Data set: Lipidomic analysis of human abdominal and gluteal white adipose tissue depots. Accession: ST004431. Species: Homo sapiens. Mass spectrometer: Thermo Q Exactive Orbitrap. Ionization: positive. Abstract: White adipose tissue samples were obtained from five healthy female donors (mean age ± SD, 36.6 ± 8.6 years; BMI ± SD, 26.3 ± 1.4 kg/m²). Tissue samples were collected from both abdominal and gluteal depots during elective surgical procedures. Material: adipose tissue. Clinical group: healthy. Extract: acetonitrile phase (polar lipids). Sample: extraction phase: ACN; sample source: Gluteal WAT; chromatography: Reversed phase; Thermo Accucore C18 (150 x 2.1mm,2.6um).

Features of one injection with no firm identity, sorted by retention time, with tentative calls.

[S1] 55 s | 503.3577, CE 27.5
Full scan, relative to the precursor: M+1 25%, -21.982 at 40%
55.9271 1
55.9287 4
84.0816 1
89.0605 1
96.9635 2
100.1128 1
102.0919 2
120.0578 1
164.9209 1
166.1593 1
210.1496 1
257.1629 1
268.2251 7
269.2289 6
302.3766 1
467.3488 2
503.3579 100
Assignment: Small ions: 166.1593 C11H20N+, 102.0919 C5H12NO+, 100.1128 C6H14N+, 89.0605 C4H9O2+, 84.0816 C5H10N+.

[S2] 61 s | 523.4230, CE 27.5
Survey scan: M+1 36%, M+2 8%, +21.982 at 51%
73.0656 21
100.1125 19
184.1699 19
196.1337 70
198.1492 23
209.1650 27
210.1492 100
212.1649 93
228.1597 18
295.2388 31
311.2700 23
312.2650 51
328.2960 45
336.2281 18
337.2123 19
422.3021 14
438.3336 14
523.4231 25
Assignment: Small ions: 100.1125 C6H14N+, 73.0656 C4H9O+. Tentative formulas, best first: C29H55N4O4+ (93% of fragment height).

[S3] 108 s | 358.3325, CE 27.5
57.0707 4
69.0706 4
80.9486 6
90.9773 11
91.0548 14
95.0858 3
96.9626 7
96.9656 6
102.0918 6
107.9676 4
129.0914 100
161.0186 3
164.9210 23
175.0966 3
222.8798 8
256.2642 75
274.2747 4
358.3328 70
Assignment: Tentative formulas, best first: C21H44NO3+ (52% of fragment height). Under C21H44NO3+: assigned ions: 274.2747 C16H36NO2+, 256.2642 C16H34NO+, 129.0914 C7H13O2+, 102.0918 C5H12NO+, 91.0548 C7H7+, 69.0706 C5H9+. The spectrum may be mixed.

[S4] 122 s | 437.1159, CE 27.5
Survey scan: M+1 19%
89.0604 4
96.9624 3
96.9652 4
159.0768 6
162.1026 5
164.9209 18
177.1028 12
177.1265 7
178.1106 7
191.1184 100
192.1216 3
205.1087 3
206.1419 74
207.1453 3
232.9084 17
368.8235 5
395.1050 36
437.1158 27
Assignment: [M+H]+ of C18H19ClN6O5; best candidate, uncertain: CCN(CC)c1ccc(N=Nc2c(Cl)cc([N+](=O)[O-])cc2[N+](=O)[O-])c(NC(C)=O)c1. What was isolated is the M+2 isotope of that ion.

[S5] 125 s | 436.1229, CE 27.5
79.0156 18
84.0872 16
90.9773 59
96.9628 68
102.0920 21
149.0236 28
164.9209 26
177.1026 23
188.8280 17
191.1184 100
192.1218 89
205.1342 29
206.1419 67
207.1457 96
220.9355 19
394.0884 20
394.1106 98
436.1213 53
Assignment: Best ion formula, uncertain: C18H20ClN6O5+. What was isolated is the M+1 isotope of that ion.

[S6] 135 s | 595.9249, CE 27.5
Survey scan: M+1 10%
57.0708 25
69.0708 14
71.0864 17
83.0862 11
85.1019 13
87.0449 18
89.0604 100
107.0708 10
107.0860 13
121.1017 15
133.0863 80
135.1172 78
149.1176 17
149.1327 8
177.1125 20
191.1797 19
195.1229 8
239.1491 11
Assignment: Small ions: 149.1327 C11H17+, 149.1176 C7H17O3+, 135.1172 C10H15+, 133.0863 C6H13O3+, 121.1017 C9H13+, 107.0860 C8H11+, 107.0708 C4H11O3+, 89.0604 C4H9O2+, 87.0449 C4H7O2+, 85.1019 C6H13+, 83.0862 C6H11+. Often a marker: 133.0863 (polyethylene glycol unit), 89.0604 (polyethylene glycol unit); isomers are possible.

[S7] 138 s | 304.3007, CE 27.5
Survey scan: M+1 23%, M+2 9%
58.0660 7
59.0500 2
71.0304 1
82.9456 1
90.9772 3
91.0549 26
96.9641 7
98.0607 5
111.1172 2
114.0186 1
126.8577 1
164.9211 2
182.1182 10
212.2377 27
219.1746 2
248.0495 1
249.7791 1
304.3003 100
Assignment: Tentatively Benzododecinium, CCCCCCCCCCCC[N+](C)(C)Cc1ccccc1 or a related isomer (C21H38N, [M]+). The call may need more than this one scan.
Structure candidates for C21H38N [M]+, most likely first: Benzododecinium, CCCCCCCCCCCC[N+](C)(C)Cc1ccccc1, p=0.60 | other, p=0.40
Peak formulas, by exact mass: 304.3003: precursor | 212.2377: C14H30N+ (C7H8 lost) | 111.1172: C8H15+ | 91.0549: C7H7+ | 58.0660: C3H8N+

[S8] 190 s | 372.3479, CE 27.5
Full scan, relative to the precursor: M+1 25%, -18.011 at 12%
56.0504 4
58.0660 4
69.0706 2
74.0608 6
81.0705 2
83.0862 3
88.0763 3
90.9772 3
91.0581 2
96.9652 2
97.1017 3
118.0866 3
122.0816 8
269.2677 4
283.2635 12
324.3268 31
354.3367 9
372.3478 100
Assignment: C22H46NO3+; most likely C22H45NO3 as [M+H]+. No structure assigned. Class: Fatty Acyls. This scan alone may not settle the call.
Structure candidates for C22H45NO3 [M+H]+, most likely first: N,N-bis(2-hydroxypropyl)hexadecanamide, CCCCCCCCCCCCCCCC(=O)N(CC(C)O)CC(C)O, p=0.30 | other, p=0.70
Peak formulas, by exact mass: 372.3478: precursor | 324.3268: C21H42NO+ (CH4O2 lost) | 283.2635: C18H35O2+ (C4H11NO lost) | 122.0816: C4H12NO3+ | 118.0866: C5H12NO2+ | 97.1017: C7H13+ | 88.0763: C4H10NO+ | 83.0862: C6H11+ | 81.0705: C6H9+ | 74.0608: C3H8NO+ | 69.0706: C5H9+ | 58.0660: C3H8N+ | 56.0504: C3H6N+

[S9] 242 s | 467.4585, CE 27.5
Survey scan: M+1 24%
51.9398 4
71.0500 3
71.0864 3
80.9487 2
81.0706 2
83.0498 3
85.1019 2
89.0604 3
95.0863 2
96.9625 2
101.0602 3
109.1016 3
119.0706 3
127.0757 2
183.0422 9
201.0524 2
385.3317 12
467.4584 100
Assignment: Small ions: 127.0757 C7H11O2+, 119.0706 C5H11O3+, 109.1016 C8H13+, 101.0602 C5H9O2+, 95.0863 C7H11+, 89.0604 C4H9O2+, 85.1019 C6H13+, 83.0498 C5H7O+, 81.0706 C6H9+, 71.0864 C5H11+, 71.0500 C4H7O+. Often a marker: 89.0604 (polyethylene glycol unit); isomers are possible.

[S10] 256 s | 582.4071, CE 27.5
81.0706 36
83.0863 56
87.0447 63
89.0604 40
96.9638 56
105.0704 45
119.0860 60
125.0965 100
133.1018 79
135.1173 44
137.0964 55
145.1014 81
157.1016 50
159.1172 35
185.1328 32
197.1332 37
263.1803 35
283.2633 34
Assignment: Small ions: 159.1172 C12H15+, 157.1016 C12H13+, 145.1014 C11H13+, 137.0964 C9H13O+, 135.1173 C10H15+, 133.1018 C10H13+, 125.0965 C8H13O+, 119.0860 C9H11+, 105.0704 C8H9+, 89.0604 C4H9O2+, 87.0447 C4H7O2+, 83.0863 C6H11+, 81.0706 C6H9+. Often a marker: 89.0604 (polyethylene glycol unit); isomers are possible.

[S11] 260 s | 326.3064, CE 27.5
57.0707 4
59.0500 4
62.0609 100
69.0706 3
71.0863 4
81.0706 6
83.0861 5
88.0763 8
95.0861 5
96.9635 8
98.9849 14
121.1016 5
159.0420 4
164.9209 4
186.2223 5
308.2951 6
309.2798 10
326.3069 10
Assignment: A weak lead: NAE 18:1, C20H39NO2, [M+H]+. The spectrum may be mixed.
Peak formulas, by exact mass: 326.3069: precursor | 309.2798: C20H37O2+ (NH3 lost) | 308.2951: C20H38NO+ (H2O lost) | 186.2223: C12H28N+ | 121.1016: C9H13+ | 95.0861: C7H11+ | 88.0763: C4H10NO+ | 83.0861: C6H11+ | 81.0706: C6H9+ | 62.0609: C2H8NO+ | 57.0707: C4H9+

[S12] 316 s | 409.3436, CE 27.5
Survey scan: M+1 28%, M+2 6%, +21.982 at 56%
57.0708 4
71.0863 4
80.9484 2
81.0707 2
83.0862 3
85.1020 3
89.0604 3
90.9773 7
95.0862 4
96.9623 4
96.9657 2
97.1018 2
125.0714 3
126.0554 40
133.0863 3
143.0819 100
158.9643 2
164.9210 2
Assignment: C24H45N2O3+; most likely C24H44N2O3 as [M+H]+. No structure assigned.
Structure candidates for C24H44N2O3 [M+H]+, most likely first: N-[2-(2,5-dioxopyrrolidin-1-yl)ethyl]octadecanamide, CCCCCCCCCCCCCCCCCC(=O)NCCN1C(=O)CCC1=O, p=0.49 | other, p=0.51
Peak formulas, by exact mass: 143.0819: C6H11N2O2+ | 126.0554: C6H8NO2+ | 71.0863: C5H11+

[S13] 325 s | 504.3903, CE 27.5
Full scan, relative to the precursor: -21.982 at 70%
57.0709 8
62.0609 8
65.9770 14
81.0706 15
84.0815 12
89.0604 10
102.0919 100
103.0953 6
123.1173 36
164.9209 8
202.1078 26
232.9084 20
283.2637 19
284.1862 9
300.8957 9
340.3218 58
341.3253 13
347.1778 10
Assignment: Small ions: 123.1173 C9H15+, 102.0919 C5H12NO+, 89.0604 C4H9O2+, 84.0815 C5H10N+, 81.0706 C6H9+.

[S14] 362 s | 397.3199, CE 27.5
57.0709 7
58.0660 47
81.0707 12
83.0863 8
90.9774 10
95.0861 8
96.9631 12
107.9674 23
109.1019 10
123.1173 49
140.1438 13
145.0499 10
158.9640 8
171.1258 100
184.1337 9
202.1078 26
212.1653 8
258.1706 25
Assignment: Small ions: 145.0499 C6H9O4+, 140.1438 C9H18N+, 123.1173 C9H15+, 109.1019 C8H13+, 95.0861 C7H11+, 83.0863 C6H11+, 81.0707 C6H9+.

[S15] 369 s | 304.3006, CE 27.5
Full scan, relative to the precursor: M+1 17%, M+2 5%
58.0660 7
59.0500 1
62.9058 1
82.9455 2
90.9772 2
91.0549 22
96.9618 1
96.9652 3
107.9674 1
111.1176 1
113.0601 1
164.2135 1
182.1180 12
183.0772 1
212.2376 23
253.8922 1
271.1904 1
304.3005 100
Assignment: Tentatively Benzododecinium, CCCCCCCCCCCC[N+](C)(C)Cc1ccccc1 or a related isomer (C21H38N, [M]+). The call may need more than this one scan.
Structure candidates for C21H38N [M]+, most likely first: Benzododecinium, CCCCCCCCCCCC[N+](C)(C)Cc1ccccc1, p=0.60 | other, p=0.40
Peak formulas, by exact mass: 304.3005: precursor | 212.2376: C14H30N+ (C7H8 lost) | 91.0549: C7H7+ | 58.0660: C3H8N+

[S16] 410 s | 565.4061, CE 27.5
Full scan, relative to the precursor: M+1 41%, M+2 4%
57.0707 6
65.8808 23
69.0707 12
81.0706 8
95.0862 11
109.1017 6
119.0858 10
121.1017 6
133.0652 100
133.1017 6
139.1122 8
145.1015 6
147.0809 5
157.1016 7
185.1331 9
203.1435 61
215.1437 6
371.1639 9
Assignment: [M+H]+ of C40H52O2; best candidate, uncertain: Canthaxanthin (Euglenanone), CC(C=CC=C(C)C=CC1=C(C)C(=O)CCC1(C)C)=CC=CC=C(C)C=CC=C(C)C=CC1=C(C)C(=O)CCC1(C)C. Class: Prenol lipids.
Structure candidates for C40H52O2 [M+H]+, most likely first: Canthaxanthin (Euglenanone), CC(C=CC=C(C)C=CC1=C(C)C(=O)CCC1(C)C)=CC=CC=C(C)C=CC=C(C)C=CC1=C(C)C(=O)CCC1(C)C, p=0.51 | CC(C=CC=C(C)C=CC1=CC(=O)C(C)CC1(C)C)=CC=CC=C(C)C=CC=C(C)C=CC1=C(C)C(=O)CCC1(C)C, p=0.09 | CC(C)=CCC(=O)C(C)=CC=CC(C)=CC=CC(C)=CC=CC=C(C)C=CC=C(C)C=CC1=C(C)C(=O)CCC1(C)C, p=0.09 | CC(=O)C1=C(C=CC(C)=CC=CC(C)=CC=CC=C(C)C=CC=C(C)C=CC2=C(C(C)=O)CCC2(C)C)C(C)(C)CC1, p=0.07 | CC(C=CC=C(C)C=CC1=C(C)C(=O)CCC1(C)C)=CC=CC=C(C)C=CC=C(C)C=CC1C=C(C)C(=O)CC1(C)C, p=0.03 | other, p=0.21
Peak formulas, by exact mass: 215.1437: C15H19O+ | 203.1435: C14H19O+ | 185.1331: C14H17+ | 157.1016: C12H13+ | 147.0809: C10H11O+ | 145.1015: C11H13+ | 139.1122: C9H15O+ | 133.1017: C10H13+ | 133.0652: C9H9O+ | 121.1017: C9H13+ | 119.0858: C9H11+ | 109.1017: C8H13+ | 95.0862: C7H11+ | 81.0706: C6H9+ | 69.0707: C5H9+ | 57.0707: C4H9+

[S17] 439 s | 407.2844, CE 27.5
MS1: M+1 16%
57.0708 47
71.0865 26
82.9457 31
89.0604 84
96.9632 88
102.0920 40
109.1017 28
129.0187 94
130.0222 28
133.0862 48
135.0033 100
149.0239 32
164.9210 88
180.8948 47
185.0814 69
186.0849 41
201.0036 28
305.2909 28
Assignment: Composition C20H40NO7+; not identified further. What was isolated is the M+1 isotope of that ion.

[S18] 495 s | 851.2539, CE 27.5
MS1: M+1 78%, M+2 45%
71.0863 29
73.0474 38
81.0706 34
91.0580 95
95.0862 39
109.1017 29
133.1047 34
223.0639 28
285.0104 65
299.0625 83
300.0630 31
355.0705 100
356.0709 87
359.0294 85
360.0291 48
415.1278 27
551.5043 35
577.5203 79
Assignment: Small ions: 109.1017 C8H13+, 95.0862 C7H11+, 81.0706 C6H9+, 71.0863 C5H11+.

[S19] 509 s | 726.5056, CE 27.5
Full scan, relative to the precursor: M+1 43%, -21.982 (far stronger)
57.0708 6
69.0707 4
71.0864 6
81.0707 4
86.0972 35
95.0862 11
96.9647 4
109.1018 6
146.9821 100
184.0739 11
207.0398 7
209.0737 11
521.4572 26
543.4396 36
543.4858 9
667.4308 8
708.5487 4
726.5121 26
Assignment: Likely the lipid PC 30:1 (C38H74NO8P, [M+Na]+).
Peak formulas, by exact mass: 726.5121: precursor | 543.4396: C33H60NaO4+ | 207.0398: C5H13NaO5P+ | 146.9821: C2H5NaO4P+ | 109.1018: C8H13+ | 95.0862: C7H11+ | 86.0972: C5H12N+ | 81.0707: C6H9+ | 71.0864: C5H11+ | 69.0707: C5H9+ | 57.0708: C4H9+

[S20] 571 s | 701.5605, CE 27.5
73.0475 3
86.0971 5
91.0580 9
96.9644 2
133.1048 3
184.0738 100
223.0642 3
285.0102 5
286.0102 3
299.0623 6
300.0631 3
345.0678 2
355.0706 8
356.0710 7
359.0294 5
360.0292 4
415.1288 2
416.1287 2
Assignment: Likely the lipid SM 34:2;O2 (C39H77N2O6P, [M+H]+). The spectrum may be mixed.
Peak formulas, by exact mass: 184.0738: C5H15NO4P+ | 86.0971: C5H12N+

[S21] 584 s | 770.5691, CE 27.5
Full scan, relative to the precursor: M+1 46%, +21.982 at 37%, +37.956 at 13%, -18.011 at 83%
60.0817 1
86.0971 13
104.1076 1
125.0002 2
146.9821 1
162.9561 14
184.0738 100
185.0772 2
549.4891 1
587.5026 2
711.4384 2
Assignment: Best ion formula, uncertain: C43H81NO8P+.
Peak formulas, by exact mass: 184.0738: C5H15NO4P+ | 86.0971: C5H12N+

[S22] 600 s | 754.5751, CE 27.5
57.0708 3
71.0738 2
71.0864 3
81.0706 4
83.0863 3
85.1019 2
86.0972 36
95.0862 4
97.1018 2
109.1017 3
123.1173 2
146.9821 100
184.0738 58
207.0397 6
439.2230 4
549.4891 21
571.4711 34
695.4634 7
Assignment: Small ions: 86.0972 C5H12N+. Tentative formulas, best first: C41H82NNaO7P+ (87% of fragment height). The spectrum may be mixed.

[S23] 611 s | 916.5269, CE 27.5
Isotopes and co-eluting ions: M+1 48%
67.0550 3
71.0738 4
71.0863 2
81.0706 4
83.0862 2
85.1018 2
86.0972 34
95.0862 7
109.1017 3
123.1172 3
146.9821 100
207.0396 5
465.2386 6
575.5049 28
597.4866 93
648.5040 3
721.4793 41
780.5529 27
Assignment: Small ions: 95.0862 C7H11+, 86.0972 C5H12N+. Often a marker: 86.0972 (leucine or isoleucine immonium); isomers are possible.

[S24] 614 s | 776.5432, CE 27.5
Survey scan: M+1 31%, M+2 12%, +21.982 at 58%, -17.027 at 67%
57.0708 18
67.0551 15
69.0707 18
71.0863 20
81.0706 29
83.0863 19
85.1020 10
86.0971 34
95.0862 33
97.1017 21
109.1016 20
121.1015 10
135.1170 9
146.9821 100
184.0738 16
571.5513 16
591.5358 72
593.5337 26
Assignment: Small ions: 135.1170 C10H15+, 121.1015 C9H13+, 109.1016 C8H13+, 97.1017 C7H13+, 95.0862 C7H11+, 86.0971 C5H12N+, 85.1020 C6H13+, 83.0863 C6H11+, 81.0706 C6H9+, 71.0863 C5H11+, 69.0707 C5H9+.

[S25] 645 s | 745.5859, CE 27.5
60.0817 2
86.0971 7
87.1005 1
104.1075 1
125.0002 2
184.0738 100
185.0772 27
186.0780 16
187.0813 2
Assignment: Best ion formula, uncertain: C41H82N2O7P+. The call may need more than this one scan.
Peak formulas, by exact mass: 184.0738: C5H15NO4P+ | 86.0971: C5H12N+
